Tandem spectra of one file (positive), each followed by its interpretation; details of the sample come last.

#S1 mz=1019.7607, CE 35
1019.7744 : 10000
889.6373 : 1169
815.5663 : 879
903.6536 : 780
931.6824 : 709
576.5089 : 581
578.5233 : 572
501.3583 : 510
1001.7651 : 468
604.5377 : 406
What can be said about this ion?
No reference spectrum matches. Formula: undetermined. RT = 7.8 min

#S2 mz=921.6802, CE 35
852.7178 : 10000
630.4832 : 8311
293.2119 : 6333 [C18H29O3+]
606.4830 : 5127
576.5083 : 4263
294.2153 : 3918
629.4800 : 3789 [C39H65O6+]
921.6860 : 3760 [precursor]
95.0856 : 3577 [C7H11+]
590.4872 : 3171
Identity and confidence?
Best ion formula, uncertain: C55H94NaO9+. Another ion of the same compound would help confirm this. The spectrum may be mixed. RT = 7.8 min

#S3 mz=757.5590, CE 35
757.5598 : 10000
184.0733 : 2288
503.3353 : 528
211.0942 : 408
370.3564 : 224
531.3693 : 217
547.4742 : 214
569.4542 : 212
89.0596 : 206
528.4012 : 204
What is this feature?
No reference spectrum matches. Formula: undetermined. Fragments with one fitting formula: 89.0596 C4H9O2+. RT = 7.8 min

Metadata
Organism: Homo sapiens
Acquired on: Obitrap ID-X Tribrid
Clinical group: deceased body donor
Decomposition stage: Fresh
Material: tibial bone
Method: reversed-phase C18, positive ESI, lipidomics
Time: 2-10 days (fresh, pre-placement)
Study: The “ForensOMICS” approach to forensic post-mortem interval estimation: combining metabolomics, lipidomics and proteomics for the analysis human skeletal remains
